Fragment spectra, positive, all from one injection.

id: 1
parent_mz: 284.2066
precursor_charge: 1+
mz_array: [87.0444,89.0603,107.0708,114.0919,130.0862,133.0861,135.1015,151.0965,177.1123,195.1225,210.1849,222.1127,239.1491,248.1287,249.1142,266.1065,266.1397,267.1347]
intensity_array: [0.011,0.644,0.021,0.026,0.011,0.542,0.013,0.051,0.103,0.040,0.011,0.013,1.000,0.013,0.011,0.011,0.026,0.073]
[M+NH4]+ of C12H26O6; best candidate, uncertain: 3,6,9,12,15-Pentaoxaheptadecan-1-ol, CCOCCOCCOCCOCCOCCO. Confidence 0.54. Retention 2.6 min.
Fragment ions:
- 89.0603 C4H9O2+
- 133.0861 C6H13O3+
- 151.0965 C6H15O4+
- 239.1491 C10H23O6+ (C2H7N lost)
Possible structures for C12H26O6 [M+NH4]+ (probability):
- 3,6,9,12,15-Pentaoxaheptadecan-1-ol, CCOCCOCCOCCOCCOCCO (54%)
- something else (46%)

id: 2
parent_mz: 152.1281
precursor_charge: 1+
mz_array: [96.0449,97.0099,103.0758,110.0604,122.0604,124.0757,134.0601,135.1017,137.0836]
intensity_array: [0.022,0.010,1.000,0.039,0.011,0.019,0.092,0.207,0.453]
Likely Diglyme, COCCOCCOC (C6H14O3, [M+NH4]+). Class: Organooxygen compounds. Confidence 0.79. Retention 2.7 min.
Fragment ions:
- 103.0758 C5H11O2+ (CH7NO lost)
- 135.1017 C6H15O3+ (NH3 lost)
Possible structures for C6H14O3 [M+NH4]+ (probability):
- Diglyme, COCCOCCOC (79%)
- something else (21%)

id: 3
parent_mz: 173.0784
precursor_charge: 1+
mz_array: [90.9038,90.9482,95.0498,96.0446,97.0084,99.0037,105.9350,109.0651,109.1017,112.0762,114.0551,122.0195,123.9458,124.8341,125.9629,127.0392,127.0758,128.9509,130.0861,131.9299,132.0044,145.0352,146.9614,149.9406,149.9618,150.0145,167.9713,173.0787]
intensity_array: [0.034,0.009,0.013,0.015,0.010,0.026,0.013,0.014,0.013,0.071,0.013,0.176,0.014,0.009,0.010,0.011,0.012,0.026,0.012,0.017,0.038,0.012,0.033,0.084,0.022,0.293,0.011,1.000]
Best ion formula, uncertain: C6H14NaO4+. This ion alone may not settle the call. Retention 1.2 min.

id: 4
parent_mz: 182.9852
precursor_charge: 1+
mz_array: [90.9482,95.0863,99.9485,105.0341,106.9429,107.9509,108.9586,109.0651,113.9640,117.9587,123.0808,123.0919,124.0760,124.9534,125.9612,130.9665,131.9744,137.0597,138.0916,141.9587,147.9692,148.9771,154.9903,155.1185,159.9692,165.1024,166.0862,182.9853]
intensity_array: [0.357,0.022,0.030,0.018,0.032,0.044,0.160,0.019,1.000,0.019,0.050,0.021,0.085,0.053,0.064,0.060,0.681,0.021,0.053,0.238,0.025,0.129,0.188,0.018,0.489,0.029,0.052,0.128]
Reads as iron adduct ion (FeC5H7N2O2+). Confidence 0.91. Retention 2.1 min.

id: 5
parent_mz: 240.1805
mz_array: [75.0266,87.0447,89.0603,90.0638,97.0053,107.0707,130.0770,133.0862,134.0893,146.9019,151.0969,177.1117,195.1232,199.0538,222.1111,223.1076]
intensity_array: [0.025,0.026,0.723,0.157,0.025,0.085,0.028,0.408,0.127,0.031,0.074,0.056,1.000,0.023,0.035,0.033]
Likely 3,6,9,12-Tetraoxatetradecan-1-ol, CCOCCOCCOCCOCCO (C10H22O5, [M+NH4]+). Class: Organooxygen compounds. Confidence 0.72. Retention 1.9 min.
Fragment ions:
- 89.0603 C4H9O2+
- 107.0707 C4H11O3+
- 151.0969 C6H15O4+ (C4H11NO lost)
- 177.1117 C8H17O4+ (C2H9NO lost)
- 195.1232 C8H19O5+ (C2H7N lost)
Possible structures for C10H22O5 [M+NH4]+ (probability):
- 3,6,9,12-Tetraoxatetradecan-1-ol, CCOCCOCCOCCOCCO (72%)
- something else (28%)

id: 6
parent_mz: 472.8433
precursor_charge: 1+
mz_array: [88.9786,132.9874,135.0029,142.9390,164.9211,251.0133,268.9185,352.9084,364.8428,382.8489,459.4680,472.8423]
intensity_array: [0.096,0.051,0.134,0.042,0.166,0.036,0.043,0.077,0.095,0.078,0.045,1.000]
Likely inorganic or metal-containing ion. Confidence 0.65. Retention 0.8 min.

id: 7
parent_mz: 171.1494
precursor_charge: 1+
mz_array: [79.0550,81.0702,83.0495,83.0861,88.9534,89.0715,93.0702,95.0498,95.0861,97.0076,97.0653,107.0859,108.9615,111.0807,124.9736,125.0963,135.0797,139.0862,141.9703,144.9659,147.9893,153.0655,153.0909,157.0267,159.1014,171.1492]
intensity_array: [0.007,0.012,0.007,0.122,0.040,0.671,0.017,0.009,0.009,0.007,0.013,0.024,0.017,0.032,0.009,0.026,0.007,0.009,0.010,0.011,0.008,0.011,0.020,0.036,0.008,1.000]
Likely formula C9H18N2O ([M+H]+, ion C9H19N2O+). Confidence 0.88. Retention 0.8 min.
Fragment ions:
- 83.0861 C6H11+ (C3H8N2O lost)
- 89.0715 C3H9N2O+ (C6H10 lost)
- 111.0807 C7H11O+ (C2H8N2 lost)
- 171.1492 C9H19N2O+ precursor
Possible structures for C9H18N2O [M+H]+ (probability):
- 3-Cyclohexyl-1,1-dimethylurea, CN(C)C(=O)NC1CCCCC1 (24%)
- 1-Cyclohexyl-3-ethylurea, CCNC(=O)NC1CCCCC1 (5%)
- something else (71%)

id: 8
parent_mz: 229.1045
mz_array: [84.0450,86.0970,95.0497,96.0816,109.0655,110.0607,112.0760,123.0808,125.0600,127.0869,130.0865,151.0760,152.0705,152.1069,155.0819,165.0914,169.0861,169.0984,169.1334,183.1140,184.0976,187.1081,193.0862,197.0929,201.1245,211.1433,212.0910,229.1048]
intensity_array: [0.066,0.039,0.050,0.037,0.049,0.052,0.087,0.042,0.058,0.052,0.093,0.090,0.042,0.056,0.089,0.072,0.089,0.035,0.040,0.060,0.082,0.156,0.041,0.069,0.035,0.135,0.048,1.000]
Fragments with one fitting formula: 155.0819 C7H11N2O2+, 152.1069 C9H14NO+, 152.0705 C8H10NO2+, 127.0869 C6H11N2O+, 112.0760 C6H10NO+. No confident formula. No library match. Retention 2.4 min.

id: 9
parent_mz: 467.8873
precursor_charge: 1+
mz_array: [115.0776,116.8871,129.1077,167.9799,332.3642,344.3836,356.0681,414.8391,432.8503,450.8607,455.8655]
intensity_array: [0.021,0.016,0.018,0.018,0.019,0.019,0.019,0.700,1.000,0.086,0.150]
Likely inorganic or metal-containing ion. Confidence 0.80. Retention 0.8 min.

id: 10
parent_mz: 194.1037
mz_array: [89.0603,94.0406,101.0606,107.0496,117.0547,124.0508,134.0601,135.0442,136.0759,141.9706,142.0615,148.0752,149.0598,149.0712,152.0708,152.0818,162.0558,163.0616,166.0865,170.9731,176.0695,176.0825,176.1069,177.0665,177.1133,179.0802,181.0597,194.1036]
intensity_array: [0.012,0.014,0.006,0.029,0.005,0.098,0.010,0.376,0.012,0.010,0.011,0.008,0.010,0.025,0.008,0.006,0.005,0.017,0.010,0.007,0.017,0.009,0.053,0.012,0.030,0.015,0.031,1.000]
Likely formula C8H11N5O ([M+H]+, ion C8H12N5O+). Retention 2.4 min.

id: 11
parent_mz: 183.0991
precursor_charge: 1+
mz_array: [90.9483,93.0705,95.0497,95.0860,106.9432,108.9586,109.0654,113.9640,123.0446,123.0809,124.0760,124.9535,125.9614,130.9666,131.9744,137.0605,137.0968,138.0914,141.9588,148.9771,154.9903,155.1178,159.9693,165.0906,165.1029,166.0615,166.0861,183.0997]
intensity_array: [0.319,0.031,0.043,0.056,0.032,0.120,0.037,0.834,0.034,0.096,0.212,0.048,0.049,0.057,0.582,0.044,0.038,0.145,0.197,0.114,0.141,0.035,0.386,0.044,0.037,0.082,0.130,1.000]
Likely inorganic or metal-containing ion. Confidence 0.80. Retention 2.5 min.

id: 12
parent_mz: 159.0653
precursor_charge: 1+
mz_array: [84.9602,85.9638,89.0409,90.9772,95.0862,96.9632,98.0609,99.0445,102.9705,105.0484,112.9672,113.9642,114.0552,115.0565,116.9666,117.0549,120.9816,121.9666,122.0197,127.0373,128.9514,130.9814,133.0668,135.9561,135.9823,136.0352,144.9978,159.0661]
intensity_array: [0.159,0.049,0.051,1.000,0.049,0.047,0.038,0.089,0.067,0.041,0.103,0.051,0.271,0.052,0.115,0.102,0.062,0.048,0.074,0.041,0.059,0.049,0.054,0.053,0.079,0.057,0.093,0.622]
The ion is C7H11O4+. A better scan would help confirm this. Much of the strong signal is not assigned to this ion. Retention 0.8 min.

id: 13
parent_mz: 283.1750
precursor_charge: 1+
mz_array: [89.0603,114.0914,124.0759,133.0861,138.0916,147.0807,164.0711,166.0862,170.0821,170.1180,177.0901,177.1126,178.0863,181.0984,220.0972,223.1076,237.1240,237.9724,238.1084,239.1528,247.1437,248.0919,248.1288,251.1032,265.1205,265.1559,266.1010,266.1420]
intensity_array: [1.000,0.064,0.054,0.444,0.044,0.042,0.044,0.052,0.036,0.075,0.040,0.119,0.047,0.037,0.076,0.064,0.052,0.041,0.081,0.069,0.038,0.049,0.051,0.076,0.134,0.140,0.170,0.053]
Fragments with one fitting formula: 170.1180 C9H16NO2+, 133.0861 C6H13O3+, 124.0759 C7H10NO+, 114.0914 C6H12NO+, 89.0603 C4H9O2+. Formula candidates: C12H27O7+, score 0.23. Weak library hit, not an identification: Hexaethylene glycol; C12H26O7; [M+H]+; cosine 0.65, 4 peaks. Retention 2.6 min.

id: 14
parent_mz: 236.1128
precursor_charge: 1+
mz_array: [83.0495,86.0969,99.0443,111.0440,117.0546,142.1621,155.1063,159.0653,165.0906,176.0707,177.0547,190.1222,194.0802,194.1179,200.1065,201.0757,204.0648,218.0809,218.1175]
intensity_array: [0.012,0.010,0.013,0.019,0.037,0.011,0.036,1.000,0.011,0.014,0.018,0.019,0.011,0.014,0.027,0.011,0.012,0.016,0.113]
Likely triacetin, CC(=O)OCC(COC(C)=O)OC(C)=O (C9H14O6, [M+NH4]+). Confidence 0.81. Retention 2.3 min.
Fragment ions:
- 159.0653 C7H11O4+ (C2H7NO2 lost)
Possible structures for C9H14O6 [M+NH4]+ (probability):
- triacetin, CC(=O)OCC(COC(C)=O)OC(C)=O (81%)
- 1,1-diacetyloxypropan-2-yl acetate, CC(=O)OC(C)C(OC(C)=O)OC(C)=O (4%)
- something else (15%)

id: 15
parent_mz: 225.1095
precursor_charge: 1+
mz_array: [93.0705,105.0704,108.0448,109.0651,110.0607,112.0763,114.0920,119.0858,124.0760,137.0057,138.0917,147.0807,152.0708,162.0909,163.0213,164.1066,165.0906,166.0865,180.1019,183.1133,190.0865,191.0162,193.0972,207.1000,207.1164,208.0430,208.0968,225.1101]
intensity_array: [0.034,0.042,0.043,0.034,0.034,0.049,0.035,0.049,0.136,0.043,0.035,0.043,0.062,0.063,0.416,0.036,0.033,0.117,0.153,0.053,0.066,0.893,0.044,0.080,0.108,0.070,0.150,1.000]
Fragments with one fitting formula: 166.0865 C9H12NO2+, 152.0708 C8H10NO2+. No confident formula. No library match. Retention 2.8 min.

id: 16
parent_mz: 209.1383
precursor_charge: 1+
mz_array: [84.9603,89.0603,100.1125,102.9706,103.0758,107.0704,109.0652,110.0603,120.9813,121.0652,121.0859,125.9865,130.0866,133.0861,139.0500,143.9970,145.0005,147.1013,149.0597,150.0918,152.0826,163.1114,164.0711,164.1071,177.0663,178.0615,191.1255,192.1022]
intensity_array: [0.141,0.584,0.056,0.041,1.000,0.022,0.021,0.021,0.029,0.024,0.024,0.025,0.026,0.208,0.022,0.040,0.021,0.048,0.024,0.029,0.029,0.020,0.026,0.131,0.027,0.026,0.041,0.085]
[M+H]+ of C9H20O5; best candidate, uncertain: COCCOCCOCCOCCO. Class: Organooxygen compounds. A better scan would help confirm this. Confidence 0.67. Retention 2.9 min.
Fragment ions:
- 89.0603 C4H9O2+
- 103.0758 C5H11O2+
- 133.0861 C6H13O3+ (C3H8O2 lost)
- 147.1013 C7H15O3+ (C2H6O2 lost)
Possible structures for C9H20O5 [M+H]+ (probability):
- COCCOCCOCCOCCO (67%)
- something else (33%)

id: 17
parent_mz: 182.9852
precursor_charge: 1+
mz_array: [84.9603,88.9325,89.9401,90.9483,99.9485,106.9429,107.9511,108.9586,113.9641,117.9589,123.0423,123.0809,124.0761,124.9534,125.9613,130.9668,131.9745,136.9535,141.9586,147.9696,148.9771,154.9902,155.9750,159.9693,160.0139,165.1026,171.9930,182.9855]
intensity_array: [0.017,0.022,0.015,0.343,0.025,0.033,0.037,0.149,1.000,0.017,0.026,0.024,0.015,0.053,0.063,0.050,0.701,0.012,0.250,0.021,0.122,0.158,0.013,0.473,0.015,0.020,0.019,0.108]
Reads as iron adduct ion (FeC5H7N2O2+). Confidence 0.91. Retention 0.9 min.

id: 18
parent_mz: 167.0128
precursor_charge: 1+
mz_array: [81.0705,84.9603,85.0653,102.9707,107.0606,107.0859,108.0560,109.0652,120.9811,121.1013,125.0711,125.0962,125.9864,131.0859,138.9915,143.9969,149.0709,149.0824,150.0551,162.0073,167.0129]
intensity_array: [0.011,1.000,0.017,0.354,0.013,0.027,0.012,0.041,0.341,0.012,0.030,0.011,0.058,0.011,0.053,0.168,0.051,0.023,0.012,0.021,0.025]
Likely inorganic or metal-containing ion. Confidence 0.80. Retention 2.8 min.

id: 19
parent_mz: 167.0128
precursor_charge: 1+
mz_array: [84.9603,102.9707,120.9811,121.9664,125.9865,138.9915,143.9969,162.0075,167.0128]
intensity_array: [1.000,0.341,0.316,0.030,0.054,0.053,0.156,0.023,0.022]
Likely inorganic or metal-containing ion. Confidence 0.80. Retention 1.1 min.

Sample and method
Source given for the study: environmental samples
Instrument: Q Exactive
Study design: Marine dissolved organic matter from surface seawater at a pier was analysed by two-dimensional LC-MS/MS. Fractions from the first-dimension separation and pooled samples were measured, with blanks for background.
Material: seawater dissolved organic matter
Setting: surface seawater, pier
Method: acidic mobile phase
Project: 2D-DOM I
